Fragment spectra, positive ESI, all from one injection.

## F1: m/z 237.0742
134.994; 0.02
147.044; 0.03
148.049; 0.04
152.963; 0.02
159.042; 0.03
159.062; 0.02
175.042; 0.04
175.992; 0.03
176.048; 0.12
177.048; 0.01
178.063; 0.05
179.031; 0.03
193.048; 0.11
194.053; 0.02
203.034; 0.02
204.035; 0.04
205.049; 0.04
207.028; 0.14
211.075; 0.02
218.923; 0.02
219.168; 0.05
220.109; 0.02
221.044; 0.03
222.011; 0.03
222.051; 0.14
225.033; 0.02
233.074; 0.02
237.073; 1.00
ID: Composition C12H13O5+; not identified further. This scan alone may not settle the call. It comes off at 200 s.

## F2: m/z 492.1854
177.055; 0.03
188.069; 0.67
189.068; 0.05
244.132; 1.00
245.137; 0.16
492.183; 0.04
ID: Candidate ion formulas, none certain: C24H30NO10+ (score 0.42, explains 90%). It comes off at 209 s.

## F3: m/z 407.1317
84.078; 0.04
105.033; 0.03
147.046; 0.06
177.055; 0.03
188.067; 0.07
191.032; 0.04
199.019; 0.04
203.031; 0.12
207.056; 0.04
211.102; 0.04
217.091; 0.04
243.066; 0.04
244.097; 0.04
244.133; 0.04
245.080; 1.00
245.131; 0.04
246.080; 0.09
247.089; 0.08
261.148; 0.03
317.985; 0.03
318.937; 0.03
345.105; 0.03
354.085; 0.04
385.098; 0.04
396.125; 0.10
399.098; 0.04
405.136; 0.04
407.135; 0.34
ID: C20H23O9+; most likely C20H22O9 as [M+H]+. No structure assigned. This scan alone may not settle the call. Estimated probability 0.81. It comes off at 190 s.
Peak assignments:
245.080 C14H13O4+
203.031 C11H7O4+
191.032 C10H7O4+

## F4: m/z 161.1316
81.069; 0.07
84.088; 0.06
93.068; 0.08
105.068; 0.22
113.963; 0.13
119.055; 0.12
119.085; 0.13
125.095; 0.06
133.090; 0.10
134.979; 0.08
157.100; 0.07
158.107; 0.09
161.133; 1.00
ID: Composition C12H17+; not identified further. This scan alone may not settle the call. It comes off at 184 s.

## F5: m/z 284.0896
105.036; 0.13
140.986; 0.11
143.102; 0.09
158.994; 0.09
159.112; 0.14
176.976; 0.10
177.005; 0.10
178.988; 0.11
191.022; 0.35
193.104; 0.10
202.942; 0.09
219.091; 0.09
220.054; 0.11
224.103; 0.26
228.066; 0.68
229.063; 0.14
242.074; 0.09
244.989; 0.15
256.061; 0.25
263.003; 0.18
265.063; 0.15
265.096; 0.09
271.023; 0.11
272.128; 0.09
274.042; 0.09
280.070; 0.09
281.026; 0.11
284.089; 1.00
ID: Ion formula probably C16H14NO4+. This scan alone may not settle the call. It comes off at 182 s.

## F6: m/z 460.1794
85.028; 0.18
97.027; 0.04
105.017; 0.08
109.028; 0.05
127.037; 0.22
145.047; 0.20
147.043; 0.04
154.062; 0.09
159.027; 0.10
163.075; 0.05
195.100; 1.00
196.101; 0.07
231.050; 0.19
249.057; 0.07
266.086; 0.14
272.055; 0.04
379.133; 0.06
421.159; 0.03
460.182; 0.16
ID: C20H30NO11+; most likely C20H26O11 as [M+NH4]+. No structure assigned. Estimated probability 0.88. It comes off at 197 s.
Peak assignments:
460.182 C20H30NO11+ (precursor)
379.133 C19H23O8+ loss of CH7NO3
266.086 C9H16NO8+
249.057 C9H13O8+
195.100 C11H15O3+
163.075 C10H11O2+
159.027 C6H7O5+
147.043 C9H7O2+
145.047 C6H9O4+
127.037 C6H7O3+
109.028 C6H5O2+
105.017 C3H5O4+
85.028 C4H5O2+

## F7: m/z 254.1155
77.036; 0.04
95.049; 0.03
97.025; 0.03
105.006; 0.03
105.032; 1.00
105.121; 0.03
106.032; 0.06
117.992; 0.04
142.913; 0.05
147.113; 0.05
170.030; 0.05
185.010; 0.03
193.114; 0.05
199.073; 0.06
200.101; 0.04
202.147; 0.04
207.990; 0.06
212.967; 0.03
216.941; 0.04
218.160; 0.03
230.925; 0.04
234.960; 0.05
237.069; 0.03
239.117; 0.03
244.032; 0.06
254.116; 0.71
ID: Composition C16H16NO2+; not identified further. This scan alone may not settle the call. Estimated probability 0.94. It comes off at 207 s.
Peak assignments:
254.116 C16H16NO2+ (precursor)
199.073 C13H11O2+ loss of C3H5N
105.032 C7H5O+

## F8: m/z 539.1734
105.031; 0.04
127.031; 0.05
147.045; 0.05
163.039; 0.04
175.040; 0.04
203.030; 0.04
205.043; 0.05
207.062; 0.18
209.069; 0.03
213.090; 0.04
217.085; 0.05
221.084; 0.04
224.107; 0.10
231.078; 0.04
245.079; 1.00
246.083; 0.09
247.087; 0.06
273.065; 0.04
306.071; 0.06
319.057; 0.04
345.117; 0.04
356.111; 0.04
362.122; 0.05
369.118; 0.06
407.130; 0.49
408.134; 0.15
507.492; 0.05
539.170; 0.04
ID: C25H31O13+; most likely C25H30O13 as [M+H]+. No structure assigned. This scan alone may not settle the call. Estimated probability 0.84. It comes off at 180 s.
Peak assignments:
539.170 C25H31O13+ (precursor)
407.130 C20H23O9+
245.079 C14H13O4+
231.078 C17H11O+
217.085 C13H13O3+
207.062 C11H11O4+

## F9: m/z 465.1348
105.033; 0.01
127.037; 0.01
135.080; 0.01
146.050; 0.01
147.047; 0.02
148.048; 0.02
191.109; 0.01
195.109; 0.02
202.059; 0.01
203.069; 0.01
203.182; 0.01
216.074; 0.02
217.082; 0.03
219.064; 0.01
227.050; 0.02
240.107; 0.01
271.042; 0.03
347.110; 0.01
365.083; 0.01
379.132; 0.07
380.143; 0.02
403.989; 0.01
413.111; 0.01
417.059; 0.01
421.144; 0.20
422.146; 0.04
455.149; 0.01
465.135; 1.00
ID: C20H26NaO11+; most likely C20H26O11 as [M+Na]+. No structure assigned. This scan alone may not settle the call. Estimated probability 0.90. It comes off at 196 s.
Peak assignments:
465.135 C20H26NaO11+ (precursor)
421.144 C19H26NaO9+ loss of CO2
379.132 C17H24NaO8+ loss of C3H2O3
347.110 C18H19O7+
227.050 C8H12NaO6+
219.064 C12H11O4+
217.082 C11H14NaO3+
203.069 C12H11O3+
135.080 C9H11O+
105.033 C7H5O+
Structure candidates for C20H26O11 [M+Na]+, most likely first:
CC=Cc1cc(OC)c(OC2OC(COC(=O)CC(=O)O)C(O)C(O)C2O)c(OC)c1 (in silico) (16%)
not listed (84%)

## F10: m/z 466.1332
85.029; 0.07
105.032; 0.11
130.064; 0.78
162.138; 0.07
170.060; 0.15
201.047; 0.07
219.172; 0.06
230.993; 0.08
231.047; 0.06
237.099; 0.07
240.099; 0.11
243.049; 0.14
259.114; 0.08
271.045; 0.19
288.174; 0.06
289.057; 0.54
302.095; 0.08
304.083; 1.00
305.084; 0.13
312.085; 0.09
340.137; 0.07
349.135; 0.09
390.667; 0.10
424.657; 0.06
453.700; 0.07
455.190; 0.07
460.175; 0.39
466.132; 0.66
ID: Ion formula probably C21H24NO11+. Estimated probability 0.63. It comes off at 193 s.
Peak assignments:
466.132 C21H24NO11+ (precursor)
312.085 C17H14NO5+
259.114 C12H19O6+
243.049 C10H11O7+
240.099 C15H14NO2+
231.047 C9H11O7+
170.060 C11H8NO+
130.064 C9H8N+
105.032 C7H5O+
85.029 C4H5O2+

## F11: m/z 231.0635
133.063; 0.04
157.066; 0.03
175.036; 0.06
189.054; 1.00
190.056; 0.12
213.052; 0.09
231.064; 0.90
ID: Composition C13H11O4+; not identified further. This scan alone may not settle the call. Estimated probability 0.93. It comes off at 180 s.
Peak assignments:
231.064 C13H11O4+ (precursor)
213.052 C13H9O3+ loss of H2O
189.054 C11H9O3+ loss of C2H2O

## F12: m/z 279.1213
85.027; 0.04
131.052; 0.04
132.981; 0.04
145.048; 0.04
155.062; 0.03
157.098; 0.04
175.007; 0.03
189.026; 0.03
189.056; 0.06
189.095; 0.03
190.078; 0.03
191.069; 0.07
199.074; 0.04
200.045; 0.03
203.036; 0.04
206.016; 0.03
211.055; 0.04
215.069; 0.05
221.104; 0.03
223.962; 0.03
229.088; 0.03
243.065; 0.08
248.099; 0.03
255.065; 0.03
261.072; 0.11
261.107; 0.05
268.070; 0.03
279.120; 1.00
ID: Mass differences fit H2O to 261.107, C5H8 to 211.055. It comes off at 186 s.

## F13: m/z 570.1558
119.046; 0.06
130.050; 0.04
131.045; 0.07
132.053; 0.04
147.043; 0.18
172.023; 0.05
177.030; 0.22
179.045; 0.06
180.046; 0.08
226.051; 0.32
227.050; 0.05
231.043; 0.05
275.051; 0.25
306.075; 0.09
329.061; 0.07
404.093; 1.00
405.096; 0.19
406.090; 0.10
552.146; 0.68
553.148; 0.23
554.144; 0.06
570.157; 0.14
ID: Candidate ion formulas, none certain: C23H28N3O14+ (score 0.21, explains 93%). It comes off at 205 s.

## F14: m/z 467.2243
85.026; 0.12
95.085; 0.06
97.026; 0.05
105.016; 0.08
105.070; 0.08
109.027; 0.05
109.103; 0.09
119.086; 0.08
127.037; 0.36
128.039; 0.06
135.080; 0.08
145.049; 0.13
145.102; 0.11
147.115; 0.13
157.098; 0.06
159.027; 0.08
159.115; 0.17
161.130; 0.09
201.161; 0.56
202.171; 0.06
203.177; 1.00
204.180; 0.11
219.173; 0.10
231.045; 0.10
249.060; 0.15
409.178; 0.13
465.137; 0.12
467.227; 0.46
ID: Ion formula probably C24H35O9+. Estimated probability 0.79. It comes off at 208 s.
Peak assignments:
467.227 C24H35O9+ (precursor)
249.060 C9H13O8+
219.173 C15H23O+
203.177 C15H23+
201.161 C15H21+
161.130 C12H17+
159.115 C12H15+
159.027 C6H7O5+
147.115 C11H15+
145.049 C6H9O4+
135.080 C9H11O+
127.037 C6H7O3+
119.086 C9H11+
109.027 C6H5O2+
97.026 C5H5O2+
95.085 C7H11+
85.026 C4H5O2+

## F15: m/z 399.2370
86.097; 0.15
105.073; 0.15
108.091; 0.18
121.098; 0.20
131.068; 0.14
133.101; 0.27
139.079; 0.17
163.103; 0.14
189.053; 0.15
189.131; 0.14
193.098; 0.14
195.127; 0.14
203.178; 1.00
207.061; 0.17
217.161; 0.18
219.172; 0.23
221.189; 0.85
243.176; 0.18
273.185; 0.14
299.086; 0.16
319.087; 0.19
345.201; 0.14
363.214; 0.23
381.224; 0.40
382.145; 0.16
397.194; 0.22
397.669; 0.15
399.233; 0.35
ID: Mass differences fit H2O to 381.224, 2 H2O to 363.214, 3 H2O to 345.201, C6H12O6 to 219.172. By mass alone: 133.101 C10H13+, 86.097 C5H12N+. It comes off at 185 s.

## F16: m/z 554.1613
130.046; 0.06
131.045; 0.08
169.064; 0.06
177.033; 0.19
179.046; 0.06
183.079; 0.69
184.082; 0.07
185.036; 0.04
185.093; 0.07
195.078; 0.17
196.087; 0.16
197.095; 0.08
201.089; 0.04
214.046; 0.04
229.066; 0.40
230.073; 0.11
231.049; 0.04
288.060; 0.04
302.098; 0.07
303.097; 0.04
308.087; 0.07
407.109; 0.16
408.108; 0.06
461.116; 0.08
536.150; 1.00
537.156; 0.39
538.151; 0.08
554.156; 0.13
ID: Candidate ion formulas, none certain: C23H28N3O13+ (score 0.20, explains 96%). It comes off at 193 s.

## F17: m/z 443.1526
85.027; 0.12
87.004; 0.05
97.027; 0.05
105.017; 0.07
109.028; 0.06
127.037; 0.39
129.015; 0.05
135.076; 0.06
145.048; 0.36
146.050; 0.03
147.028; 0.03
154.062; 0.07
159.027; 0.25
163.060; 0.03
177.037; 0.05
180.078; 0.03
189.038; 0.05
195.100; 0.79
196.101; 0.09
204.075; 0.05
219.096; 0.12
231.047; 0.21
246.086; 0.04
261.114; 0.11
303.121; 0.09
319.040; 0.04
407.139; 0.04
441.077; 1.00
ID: C20H27O11+; most likely C20H26O11 as [M+H]+. No structure assigned. Estimated probability 0.92. It comes off at 196 s.
Peak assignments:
303.121 C17H19O5+
231.047 C9H11O7+
195.100 C11H15O3+
189.038 C7H9O6+
177.037 C6H9O6+
159.027 C6H7O5+
145.048 C6H9O4+
127.037 C6H7O3+
109.028 C6H5O2+
105.017 C3H5O4+
97.027 C5H5O2+
85.027 C4H5O2+

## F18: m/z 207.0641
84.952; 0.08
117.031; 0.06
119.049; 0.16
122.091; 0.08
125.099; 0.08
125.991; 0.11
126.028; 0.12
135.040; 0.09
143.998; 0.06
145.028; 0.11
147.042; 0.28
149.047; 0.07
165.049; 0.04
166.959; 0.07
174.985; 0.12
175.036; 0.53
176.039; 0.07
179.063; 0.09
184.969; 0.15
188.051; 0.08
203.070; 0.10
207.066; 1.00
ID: Mass differences fit CH4O to 175.036, C2H4O2 to 147.042. Candidate ion formulas, none certain: C11H11O4+ (score 0.47, explains 33%). It comes off at 207 s.

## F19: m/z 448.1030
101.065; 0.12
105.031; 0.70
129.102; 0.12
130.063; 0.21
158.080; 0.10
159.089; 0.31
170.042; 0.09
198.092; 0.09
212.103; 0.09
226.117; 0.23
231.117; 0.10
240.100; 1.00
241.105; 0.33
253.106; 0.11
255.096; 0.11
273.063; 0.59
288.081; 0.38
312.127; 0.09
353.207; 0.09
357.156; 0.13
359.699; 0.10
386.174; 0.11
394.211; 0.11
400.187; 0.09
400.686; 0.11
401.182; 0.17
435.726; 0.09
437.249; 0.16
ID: Candidate ion formulas, none certain: C24H18NO8+ (score 0.30, explains 63%); C16H22N3O10S+ (score 0.14, explains 70%). It comes off at 194 s.

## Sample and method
Organism or sample type: Citrus sinensis
MS platform: maXis 4G
Preparation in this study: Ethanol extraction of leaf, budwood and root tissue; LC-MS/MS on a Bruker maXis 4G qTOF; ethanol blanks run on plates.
Sample: material: Roots; extract: ethanol; disease rating: 2.5; genotype: rootstock Sour Orange; setting: orchard grove; health: Survivor; strain: Parson Brown scion
Study: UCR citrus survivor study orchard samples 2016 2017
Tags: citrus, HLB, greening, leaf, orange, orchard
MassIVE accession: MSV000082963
